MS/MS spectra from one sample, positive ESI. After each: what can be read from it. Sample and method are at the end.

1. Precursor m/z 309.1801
strong (>30%): 233.0128 261.0074 309.1801 [C16H25N2O4+ (precursor)]
medium (5-30%): 70.0654 [C4H8N+] 72.0811 [C4H10N+] 84.0809 [C5H10N+] 86.0965 [C5H12N+] 101.0597 [C5H9O2+] 120.0808 [C8H10N+] 130.0862 [C6H12NO2+] 162.0119 166.0862 [C9H12NO2+] 209.1284 [C11H17N2O2+] 291.1328
Call: Ion formula probably C16H25N2O4+. This scan alone may not settle the call. RT 95 s.

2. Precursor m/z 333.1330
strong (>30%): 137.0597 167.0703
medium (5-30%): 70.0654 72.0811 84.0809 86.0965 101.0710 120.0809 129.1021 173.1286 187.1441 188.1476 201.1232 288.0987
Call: Possibly a dimer of the ion at 167.0703. By mass alone: 120.0809 C8H10N+, 101.0710 C4H9N2O+, 86.0965 C5H12N+, 84.0809 C5H10N+, 72.0811 C4H10N+, 70.0654 C4H8N+. RT 97 s.

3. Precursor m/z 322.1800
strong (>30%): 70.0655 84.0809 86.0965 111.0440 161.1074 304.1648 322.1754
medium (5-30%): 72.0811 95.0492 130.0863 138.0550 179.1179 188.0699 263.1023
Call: By mass alone: 86.0965 C5H12N+, 84.0809 C5H10N+, 72.0811 C4H10N+, 70.0655 C4H8N+. RT 98 s.

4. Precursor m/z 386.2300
strong (>30%): 70.0654 [C4H8N+] 86.0965 [C5H12N+] 110.0713 [C5H8N3+] 386.2280 [C18H32N3O6+ (precursor)]
medium (5-30%): 72.0811 [C4H10N+] 84.0809 [C5H10N+] 116.0707 [C5H10NO2+] 129.1024 [C6H13N2O+] 144.0809 [C10H10N+] 156.0766 [C6H10N3O2+] 215.1390 [C10H19N2O3+] 229.1543 [C11H21N2O3+] 254.1500 [C12H20N3O3+] 340.2241 [C17H30N3O4+]
Call: Ion C18H32N3O6+, likely [M+H]+ of C18H31N3O6; structure open. RT 98 s.

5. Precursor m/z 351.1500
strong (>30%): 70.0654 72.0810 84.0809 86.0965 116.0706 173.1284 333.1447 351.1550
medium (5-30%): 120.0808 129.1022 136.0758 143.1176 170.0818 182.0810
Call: By mass alone: 120.0808 C8H10N+, 116.0706 C5H10NO2+, 86.0965 C5H12N+, 84.0809 C5H10N+, 72.0810 C4H10N+, 70.0654 C4H8N+. Formula candidates: C12H23N4O8+, score 0.12. RT 98 s.

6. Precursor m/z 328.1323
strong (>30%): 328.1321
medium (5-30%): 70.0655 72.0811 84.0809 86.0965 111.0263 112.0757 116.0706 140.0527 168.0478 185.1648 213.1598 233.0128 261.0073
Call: By mass alone: 116.0706 C5H10NO2+, 86.0965 C5H12N+, 84.0809 C5H10N+, 72.0811 C4H10N+, 70.0655 C4H8N+. Formula candidates: C14H22N3O4S+, score 0.32. RT 99 s.

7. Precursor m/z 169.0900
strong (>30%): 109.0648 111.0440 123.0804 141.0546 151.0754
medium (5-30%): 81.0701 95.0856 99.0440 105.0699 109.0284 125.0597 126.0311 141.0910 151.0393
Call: Not annotated. RT 100 s.

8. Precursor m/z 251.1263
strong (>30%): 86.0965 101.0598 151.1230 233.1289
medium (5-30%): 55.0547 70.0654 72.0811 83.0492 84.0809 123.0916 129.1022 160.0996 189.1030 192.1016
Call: By mass alone: 123.0916 C7H11N2+, 86.0965 C5H12N+, 84.0809 C5H10N+, 72.0811 C4H10N+, 70.0654 C4H8N+, 55.0547 C4H7+. RT 100 s.

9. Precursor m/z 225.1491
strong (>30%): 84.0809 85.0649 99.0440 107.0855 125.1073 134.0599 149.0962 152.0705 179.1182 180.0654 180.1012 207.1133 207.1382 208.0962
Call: Neutral losses: H2O to 207.1382. By mass alone: 107.0855 C8H11+. RT 100 s.

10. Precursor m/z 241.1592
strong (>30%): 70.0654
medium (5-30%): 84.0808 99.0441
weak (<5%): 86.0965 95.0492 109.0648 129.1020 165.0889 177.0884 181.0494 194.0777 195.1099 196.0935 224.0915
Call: No annotation. RT 101 s.

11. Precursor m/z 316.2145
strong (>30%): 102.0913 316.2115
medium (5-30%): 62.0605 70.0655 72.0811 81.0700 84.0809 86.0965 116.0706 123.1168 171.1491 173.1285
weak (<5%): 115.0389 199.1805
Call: By mass alone: 123.1168 C9H15+, 116.0706 C5H10NO2+, 86.0965 C5H12N+, 84.0809 C5H10N+, 81.0700 C6H9+, 72.0811 C4H10N+, 70.0655 C4H8N+, 62.0605 C2H8NO+. RT 101 s.

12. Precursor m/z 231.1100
strong (>30%): 144.0808 [C10H10N+] 158.0965 [C11H12N+] 231.1127 [C13H15N2O2+ (precursor)]
medium (5-30%): 72.0811 [C4H10N+] 86.0965 130.0499 130.0652 [C9H8N+] 146.0599 [C9H8NO+] 146.0964 [C10H12N+] 148.0604 168.0808 [C12H10N+] 185.1074 [C12H13N2+] 188.0705 [C11H10NO2+] 214.0860 [C13H12NO2+]
Call: Ion C13H15N2O2+, likely [M+H]+ of C13H14N2O2; structure open. RT 102 s.

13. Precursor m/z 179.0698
strong (>30%): 91.0543 [C7H7+] 119.0492 [C8H7O+] 147.0441 [C9H7O2+]
medium (5-30%): 58.0656 105.0699 [C8H9+] 119.0855 120.0524 121.0648 [C8H9O+] 133.1012 134.0600 137.1072 152.0707 160.0756 179.0698 [C10H11O3+ (precursor)]
Call: [M+H]+ of C10H10O3; a weak lead is Methyl 4-hydroxycinnamate, COC(=O)C=Cc1ccc(O)cc1 or something close to it. RT 102 s.
Structure candidates for C10H10O3 [M+H]+, most likely first: Methyl 4-hydroxycinnamate, COC(=O)C=Cc1ccc(O)cc1: 0.24 | not listed: 0.76

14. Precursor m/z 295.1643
strong (>30%): 136.0756 [C8H10NO+] 295.1646 [C15H23N2O4+ (precursor)]
medium (5-30%): 55.0547 [C4H7+] 86.0965 [C5H12N+] 96.0444 [C5H6NO+] 101.0597 [C5H9O2+] 195.1127 [C10H15N2O2+]
weak (<5%): 72.0810 [C4H10N+] 83.0492 84.0809 91.0542 116.0706 [C5H10NO2+] 119.0491 [C8H7O+] 133.0759
Call: Likely H-Tyr-Leu-OH, CC(C)CC(NC(=O)C(N)Cc1ccc(O)cc1)C(=O)O or a close isomer (C15H22N2O4, [M+H]+). Likely class: Carboxylic acids and derivatives. RT 103 s.
Structure candidates for C15H22N2O4 [M+H]+, most likely first: H-Tyr-Ile-OH, CCC(C)C(NC(=O)C(N)Cc1ccc(O)cc1)C(=O)O: 0.15 | H-Tyr-Leu-OH, CC(C)CC(NC(=O)C(N)Cc1ccc(O)cc1)C(=O)O: 0.09 | not listed: 0.76

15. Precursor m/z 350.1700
strong (>30%): 86.0965 [C5H12N+] 173.1285 [C8H17N2O2+]
medium (5-30%): 60.0448 [C2H6NO+] 70.0655 [C4H8N+] 72.0810 [C4H10N+] 84.0809 [C5H10N+] 87.0554 [C3H7N2O+] 116.0705 [C5H10NO2+] 128.1068 [C7H14NO+] 150.0582 185.0809 [C9H13O4+] 187.0859 [C11H11N2O+] 201.1233 [C9H17N2O3+] 350.1676 [C15H25N3NaO5+ (precursor)]
Call: Ion formula probably C15H25N3NaO5+. Another ion of the same compound would help confirm this. RT 103 s.

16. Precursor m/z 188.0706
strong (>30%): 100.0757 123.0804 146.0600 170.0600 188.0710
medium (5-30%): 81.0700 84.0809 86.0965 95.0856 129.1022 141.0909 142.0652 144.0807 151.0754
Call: The ion is C11H10NO2+. RT 103 s.

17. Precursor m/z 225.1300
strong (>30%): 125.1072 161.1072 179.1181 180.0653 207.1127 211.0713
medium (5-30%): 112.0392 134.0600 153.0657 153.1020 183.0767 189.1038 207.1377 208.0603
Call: Not annotated. RT 104 s.

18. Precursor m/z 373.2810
strong (>30%): 84.0809 [C5H10N+] 86.0965 [C5H12N+] 129.1022 [C6H13N2O+]
medium (5-30%): 70.0654 [C4H8N+] 72.0810 [C4H10N+] 101.1073 [C5H13N2+] 144.0808 [C10H10N+] 157.1335 [C8H17N2O+] 185.1283 [C9H17N2O2+] 197.1647 [C11H21N2O+] 242.1861 [C12H24N3O2+] 373.2810 [C18H37N4O4+ (precursor)]
weak (<5%): 116.0706 [C5H10NO2+] 217.0974
Call: [M+H]+ of C18H36N4O4; a weak lead is Lys-Ile-Leu, CCC(C)C(NC(=O)C(N)CCCCN)C(=O)NC(CC(C)C)C(=O)O or something close to it. Likely class: Polypeptides. RT 104 s.

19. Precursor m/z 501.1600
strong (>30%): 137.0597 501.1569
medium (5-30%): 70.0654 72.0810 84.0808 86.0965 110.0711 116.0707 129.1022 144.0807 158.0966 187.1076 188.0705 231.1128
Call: By mass alone: 158.0966 C11H12N+, 144.0807 C10H10N+, 116.0707 C5H10NO2+, 86.0965 C5H12N+, 84.0808 C5H10N+, 72.0810 C4H10N+, 70.0654 C4H8N+. RT 105 s.

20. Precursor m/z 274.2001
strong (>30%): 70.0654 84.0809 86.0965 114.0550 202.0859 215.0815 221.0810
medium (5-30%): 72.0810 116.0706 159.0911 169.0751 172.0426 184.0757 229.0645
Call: Ion formula probably C14H28NO4+. This scan alone may not settle the call. RT 105 s.

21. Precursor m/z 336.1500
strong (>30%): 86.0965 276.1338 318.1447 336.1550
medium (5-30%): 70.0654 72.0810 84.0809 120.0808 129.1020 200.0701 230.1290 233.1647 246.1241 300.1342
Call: Reads as metal adduct ion. RT 106 s.

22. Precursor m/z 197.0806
strong (>30%): 151.0389 [C8H7O3+] 179.0700 [C10H11O3+]
medium (5-30%): 73.0286 [C3H5O2+] 125.0596 [C7H9O2+] 137.0960 151.0749 [C9H11O2+] 197.0800 [C10H13O4+ (precursor)]
weak (<5%): 84.0809 91.0542 95.0491 109.0648 137.0598 179.1047 182.0573
Call: Tentatively beta-Hydroxypropiovanillone, COc1cc(C(=O)CCO)ccc1O (C10H12O4, [M+H]+). RT 106 s.
Structure candidates for C10H12O4 [M+H]+, most likely first: beta-Hydroxypropiovanillone, COc1cc(C(=O)CCO)ccc1O: 0.56 | 3-hydroxy-1-(3-hydroxy-4-methoxyphenyl)propan-1-one, COc1ccc(C(=O)CCO)cc1O: 0.03 | not listed: 0.41

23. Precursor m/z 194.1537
strong (>30%): 194.1538 [C12H20NO+ (precursor)]
medium (5-30%): 73.0109 101.0420 135.0803 [C9H11O+] 150.1277 [C10H16N+]
weak (<5%): 93.0700 [C7H9+] 107.0855 [C8H11+] 123.0913 133.1010 135.0441 136.0837 148.0749 166.0860 179.0336
Call: Ion formula probably C12H20NO+. RT 106 s.

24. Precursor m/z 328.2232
strong (>30%): 70.0654 [C4H8N+] 72.0810 [C4H10N+] 86.0965 [C5H12N+] 116.0706 [C5H10NO2+] 120.0807 [C8H10N+] 185.1647 [C10H21N2O+]
medium (5-30%): 84.0809 [C5H10N+] 89.0597 133.0858 168.0479 210.1122 [C11H16NO3+] 213.1597 [C11H21N2O2+] 215.1392 [C10H19N2O3+] 229.1549 [C11H21N2O3+]
Call: [M+H]+ of C16H29N3O4; a weak lead is Leu-Val-Pro, CC(C)CC(N)C(=O)NC(C(=O)N1CCCC1C(=O)O)C(C)C or something close to it. Likely class: Carboxylic acids and derivatives. RT 107 s.
Structure candidates for C16H29N3O4 [M+H]+, most likely first: Val-Ile-Pro, CCC(C)C(NC(=O)C(N)C(C)C)C(=O)N1CCCC1C(=O)O: 0.15 | Val-Leu-Pro, CC(C)CC(NC(=O)C(N)C(C)C)C(=O)N1CCCC1C(=O)O: 0.14 | Leu-Val-Pro, CC(C)CC(N)C(=O)NC(C(=O)N1CCCC1C(=O)O)C(C)C: 0.08 | Ile-Val-Pro, CCC(C)C(N)C(=O)NC(C(=O)N1CCCC1C(=O)O)C(C)C: 0.05 | not listed: 0.58

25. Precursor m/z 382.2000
strong (>30%): 86.0965 [C5H12N+] 110.0713 [C5H8N3+] 173.1285 [C8H17N2O2+] 223.1555 [C10H23O5+] 251.1501 [C11H23O6+]
medium (5-30%): 60.0448 [C2H6NO+] 70.0654 [C4H8N+] 84.0809 [C5H10N+] 116.0706 [C5H10NO2+] 136.0757 [C8H10NO+] 178.1340 [C10H16N3+] 182.0811 [C9H12NO3+] 201.1231 [C9H17N2O3+] 382.1964 [C18H28N3O6+ (precursor)]
Call: Ion formula probably C18H28N3O6+. This scan alone may not settle the call. RT 107 s.
Structure candidates for C18H27N3O6 [M+H]+, most likely first: Ser-Tyr-Ile, CCC(C)C(NC(=O)C(Cc1ccc(O)cc1)NC(=O)C(N)CO)C(=O)O: 0.10 | Ser-Tyr-Leu, CC(C)CC(NC(=O)C(Cc1ccc(O)cc1)NC(=O)C(N)CO)C(=O)O: 0.07 | not listed: 0.83

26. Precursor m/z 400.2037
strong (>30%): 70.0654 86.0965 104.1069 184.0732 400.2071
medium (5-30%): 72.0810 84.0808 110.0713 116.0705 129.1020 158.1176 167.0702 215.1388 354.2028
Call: By mass alone: 116.0705 C5H10NO2+, 104.1069 C5H14NO+, 86.0965 C5H12N+, 84.0808 C5H10N+, 72.0810 C4H10N+, 70.0654 C4H8N+. RT 108 s.

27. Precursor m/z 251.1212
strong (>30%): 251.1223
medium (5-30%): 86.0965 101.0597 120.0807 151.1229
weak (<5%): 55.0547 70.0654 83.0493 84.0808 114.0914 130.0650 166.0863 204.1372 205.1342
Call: By mass alone: 151.1229 C9H15N2+, 130.0650 C9H8N+, 120.0807 C8H10N+, 86.0965 C5H12N+, 84.0808 C5H10N+, 70.0654 C4H8N+, 55.0547 C4H7+. RT 108 s.

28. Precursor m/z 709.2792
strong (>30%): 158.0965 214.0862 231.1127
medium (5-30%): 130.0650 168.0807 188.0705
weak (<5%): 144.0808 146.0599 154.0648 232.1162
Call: By mass alone: 158.0965 C11H12N+, 130.0650 C9H8N+. RT 108 s.

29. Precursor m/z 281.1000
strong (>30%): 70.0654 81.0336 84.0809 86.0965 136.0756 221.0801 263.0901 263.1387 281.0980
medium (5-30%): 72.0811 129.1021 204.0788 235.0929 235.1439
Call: Neutral losses: H2O to 263.0901, C2H4O2 to 221.0801. By mass alone: 86.0965 C5H12N+, 84.0809 C5H10N+, 72.0811 C4H10N+, 70.0654 C4H8N+. Formula candidates: C13H14N4NaO2+, score 0.08. RT 108 s.

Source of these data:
Source: Homo sapiens
Instrument: Q Exactive
Extract: ethanol-water (9:1)
Material: feces
Method: C18 positive ESI, Q Exactive
Clinical group: healthy
Project: Amerindians UrbanizationGradient
